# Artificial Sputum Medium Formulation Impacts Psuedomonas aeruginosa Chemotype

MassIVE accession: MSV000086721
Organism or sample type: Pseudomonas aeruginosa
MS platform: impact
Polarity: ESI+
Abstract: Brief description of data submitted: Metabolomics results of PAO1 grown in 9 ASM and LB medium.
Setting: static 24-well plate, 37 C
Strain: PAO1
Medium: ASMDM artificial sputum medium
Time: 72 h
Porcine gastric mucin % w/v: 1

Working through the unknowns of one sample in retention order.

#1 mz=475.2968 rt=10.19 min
dominant [over 70%] at m/z 251.0461 [C12H12O4P+],307.1086 [C16H20O4P+],363.1711 [C20H28O4P+].
minor [10 to 30%] at m/z 210.0779,252.0511,308.1132,364.1734,473.3489.
trace [up to 10%] at m/z 141.0912,147.1167 [C11H15+],175.0199,232.0609,236.0943,241.1418,286.8930,294.9279,296.9203,363.2252,365.1781,374.9483,381.1828,396.9613,419.2343 [C24H36O4P+ (C4H8 lost)],461.3135,473.3922.
Interpretation: C28H44O4P+; most likely C28H43O4P as [M+H]+. No structure assigned. Likely class: Organic phosphoric acids and derivatives.
Chance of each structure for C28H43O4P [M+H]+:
- bis(2,4-ditert-butylphenyl) hydrogen phosphate, CC(C)(C)c1ccc(OP(=O)(O)Oc2ccc(C(C)(C)C)cc2C(C)(C)C)c(C(C)(C)C)c1 (0.30)
- bis(2,6-ditert-butylphenyl) hydrogen phosphate, CC(C)(C)c1cccc(C(C)(C)C)c1OP(=O)(O)Oc1c(C(C)(C)C)cccc1C(C)(C)C (0.07)
- CC(C)(C)CC(C)(C)c1ccc(OP(=O)(O)Oc2ccc(C(C)(C)CC(C)(C)C)cc2)cc1 (0.04)
- bis(3,5-ditert-butylphenyl) hydrogen phosphate, CC(C)(C)c1cc(OP(=O)(O)Oc2cc(C(C)(C)C)cc(C(C)(C)C)c2)cc(C(C)(C)C)c1 (0.03)
- none of these (0.56)

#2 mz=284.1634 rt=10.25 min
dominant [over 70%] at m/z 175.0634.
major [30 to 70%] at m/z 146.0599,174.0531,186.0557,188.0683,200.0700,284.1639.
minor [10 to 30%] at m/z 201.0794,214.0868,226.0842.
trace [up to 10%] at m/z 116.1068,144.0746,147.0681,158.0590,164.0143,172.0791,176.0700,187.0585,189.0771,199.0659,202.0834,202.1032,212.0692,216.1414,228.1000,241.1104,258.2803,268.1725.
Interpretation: Ion formula probably C18H22NO2+. The call may need more than this one scan.

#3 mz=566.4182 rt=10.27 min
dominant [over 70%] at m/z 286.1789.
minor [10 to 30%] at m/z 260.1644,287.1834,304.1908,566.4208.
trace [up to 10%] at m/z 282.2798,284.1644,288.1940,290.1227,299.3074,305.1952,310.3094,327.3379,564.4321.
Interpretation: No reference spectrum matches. Ranked ion formulas (unconfirmed): C29H61NO7P+ (81% of fragment height).

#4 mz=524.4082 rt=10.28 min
dominant [over 70%] at m/z 242.1528 [C16H20NO+].
minor [10 to 30%] at m/z 243.1557,260.1646 [C16H22NO2+],268.1696 [C18H22NO+],524.4096 [C34H54NO3+ (precursor)].
trace [up to 10%] at m/z 269.1730,270.1871,522.5972.
Interpretation: C34H54NO3+; most likely C34H53NO3 as [M+H]+. No structure assigned. A better scan would help confirm this.

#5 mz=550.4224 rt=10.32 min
dominant [over 70%] at m/z 270.1838 [C18H24NO+].
minor [10 to 30%] at m/z 271.1869,550.4213 [C36H56NO3+ (precursor)].
trace [up to 10%] at m/z 272.1898,288.1943 [C18H26NO2+].
Interpretation: Ion formula probably C36H56NO3+.
Chance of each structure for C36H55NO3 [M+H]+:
- CCCCCC=CCC=CCCCCCCCC(=O)OCCCCCCCCCc1cc(=O)c2ccccc2[nH]1 (in silico) (0.11)
- none of these (0.89)

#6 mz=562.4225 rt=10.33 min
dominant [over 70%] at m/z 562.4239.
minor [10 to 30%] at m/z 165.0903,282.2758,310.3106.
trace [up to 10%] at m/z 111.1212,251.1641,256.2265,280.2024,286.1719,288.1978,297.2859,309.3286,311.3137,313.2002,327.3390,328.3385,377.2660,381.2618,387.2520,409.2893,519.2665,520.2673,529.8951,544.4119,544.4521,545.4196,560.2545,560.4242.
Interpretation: Ion formula probably C30H61NO6P+.

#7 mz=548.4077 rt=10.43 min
dominant [over 70%] at m/z 268.1681 [C18H22NO+].
minor [10 to 30%] at m/z 269.1718.
trace [up to 10%] at m/z 183.0663,184.0747,260.1639 [C16H22NO2+],270.1837 [C18H24NO+],284.1625 [C18H22NO2+],286.1789.
Interpretation: Ion formula probably C36H54NO3+.

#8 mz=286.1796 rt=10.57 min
dominant [over 70%] at m/z 175.0632 [C10H9NO2+•],286.1802 [C18H24NO2+ (precursor)].
minor [10 to 30%] at m/z 146.0610,186.0541 [C11H8NO2+],188.0713.
trace [up to 10%] at m/z 98.0574,106.0655 [C7H8N+],147.0666,174.0532,176.0689,187.0610,189.0731,201.0809,202.0865 [C12H12NO2+ (C6H12 lost)],240.2322,284.2924.
Interpretation: C18H24NO2+; most likely C18H23NO2 as [M+H]+. No structure assigned. A better scan would help confirm this.
Chance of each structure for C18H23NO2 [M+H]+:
- 1-hydroxy-2-(non-1-en-1-yl)quinolin-4-one, CCCCCCCC=Cc1cc(=O)c2ccccc2n1O (0.26)
- CCCCCCCC=Cc1[nH]c2ccccc2c(=O)c1O (in silico) (0.10)
- none of these (0.64)

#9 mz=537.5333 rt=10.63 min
dominant [over 70%] at m/z 282.2785 [C18H36NO+].
major [30 to 70%] at m/z 299.3041 [C18H39N2O+].
minor [10 to 30%] at m/z 258.1487,281.2946 [C18H37N2+],283.2799,300.3078.
trace [up to 10%] at m/z 159.0691,254.1520,256.1681,264.2644,280.2653,284.2870,497.2824,537.5341 [C34H69N2O2+ (precursor)].
Interpretation: [M+H]+ of C34H68N2O2; a weak lead is N-[2-(hexadecanoylamino)ethyl]hexadecanamide, CCCCCCCCCCCCCCCC(=O)NCCNC(=O)CCCCCCCCCCCCCCC or something close to it. Likely class: Fatty Acyls.
Chance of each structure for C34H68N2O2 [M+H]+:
- N-[2-(hexadecanoylamino)ethyl]hexadecanamide, CCCCCCCCCCCCCCCC(=O)NCCNC(=O)CCCCCCCCCCCCCCC (0.64)
- none of these (0.36)

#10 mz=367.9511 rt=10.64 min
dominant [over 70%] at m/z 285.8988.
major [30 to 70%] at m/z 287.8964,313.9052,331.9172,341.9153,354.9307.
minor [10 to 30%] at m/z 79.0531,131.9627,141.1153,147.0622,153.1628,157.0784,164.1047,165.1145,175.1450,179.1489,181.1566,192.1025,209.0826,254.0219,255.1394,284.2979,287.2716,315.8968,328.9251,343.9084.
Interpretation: Reads as inorganic or metal-containing ion. A better scan would help confirm this.

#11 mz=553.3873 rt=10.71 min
dominant [over 70%] at m/z 313.1798 [C15H30NaO3S+].
major [30 to 70%] at m/z 553.3878 [C30H58NaO5S+ (precursor)].
minor [10 to 30%] at m/z 314.1828.
trace [up to 10%] at m/z 263.1974 [C15H28NaO2+],312.1737,315.1763,551.6289.
Interpretation: C30H58NaO5S+; most likely C30H58O5S as [M+Na]+. No structure assigned.
Chance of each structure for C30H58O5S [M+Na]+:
- Didodecyl 3,3'-sulphinylbispropionate, CCCCCCCCCCCCOC(=O)CC[S+]([O-])CCC(=O)OCCCCCCCCCCCC (0.37)
- none of these (0.63)

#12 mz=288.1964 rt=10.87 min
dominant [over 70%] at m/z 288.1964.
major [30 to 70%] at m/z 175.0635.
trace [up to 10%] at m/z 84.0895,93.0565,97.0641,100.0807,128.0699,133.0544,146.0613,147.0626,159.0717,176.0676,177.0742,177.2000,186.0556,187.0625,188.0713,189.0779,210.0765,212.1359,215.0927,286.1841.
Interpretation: Ion formula C18H26NO2+; adduct and structure open. A better scan would help confirm this.

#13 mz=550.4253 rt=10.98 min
dominant [over 70%] at m/z 268.1694 [C18H22NO+].
major [30 to 70%] at m/z 270.1856 [C18H24NO+].
minor [10 to 30%] at m/z 269.1729.
trace [up to 10%] at m/z 183.0680,184.0756 [C12H10NO+],271.1894,286.1799 [C18H24NO2+].
Interpretation: Ion formula probably C36H56NO3+.

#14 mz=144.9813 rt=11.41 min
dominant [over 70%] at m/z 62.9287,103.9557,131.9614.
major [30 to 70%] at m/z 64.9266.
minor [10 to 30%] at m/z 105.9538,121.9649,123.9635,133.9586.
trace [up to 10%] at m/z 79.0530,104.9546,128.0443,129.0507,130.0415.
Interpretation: Reads as inorganic or metal-containing ion.

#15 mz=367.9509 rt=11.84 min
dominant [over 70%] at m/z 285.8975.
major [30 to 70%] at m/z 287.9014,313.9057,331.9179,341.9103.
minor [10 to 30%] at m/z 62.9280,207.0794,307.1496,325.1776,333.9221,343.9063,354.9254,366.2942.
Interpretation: Reads as inorganic or metal-containing ion.

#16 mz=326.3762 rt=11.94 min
dominant [over 70%] at m/z 326.3755 [C22H48N+ (precursor)].
minor [10 to 30%] at m/z 186.2204 [C12H28N+].
trace [up to 10%] at m/z 137.0967,141.0716,157.0833,166.0560,167.0842,172.0779,173.0770,183.0636,187.2212,188.2264,243.1561,307.1951.
Interpretation: [M]+ of C22H48N; a weak lead is Didecyl-dimethylammonium, CCCCCCCCCC[N+](C)(C)CCCCCCCCCC or something close to it. Likely class: Organonitrogen compounds.
Chance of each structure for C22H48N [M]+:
- Didecyl-dimethylammonium, CCCCCCCCCC[N+](C)(C)CCCCCCCCCC (0.34)
- none of these (0.66)

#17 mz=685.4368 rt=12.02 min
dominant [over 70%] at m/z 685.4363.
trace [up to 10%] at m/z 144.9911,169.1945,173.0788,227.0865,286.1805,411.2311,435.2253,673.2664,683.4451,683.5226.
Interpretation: Ion formula probably C42H63NaO4P+. This ion alone may not settle the call.

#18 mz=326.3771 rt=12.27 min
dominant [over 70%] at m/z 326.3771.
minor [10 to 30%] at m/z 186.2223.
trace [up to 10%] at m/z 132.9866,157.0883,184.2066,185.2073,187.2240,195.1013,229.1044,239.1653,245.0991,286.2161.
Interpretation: Ion formula C22H48N+; adduct and structure open. A better scan would help confirm this.

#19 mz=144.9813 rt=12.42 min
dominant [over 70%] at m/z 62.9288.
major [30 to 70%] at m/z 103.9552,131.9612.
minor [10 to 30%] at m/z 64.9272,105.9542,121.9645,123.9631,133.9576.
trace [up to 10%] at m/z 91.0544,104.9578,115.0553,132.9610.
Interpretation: Reads as inorganic or metal-containing ion.
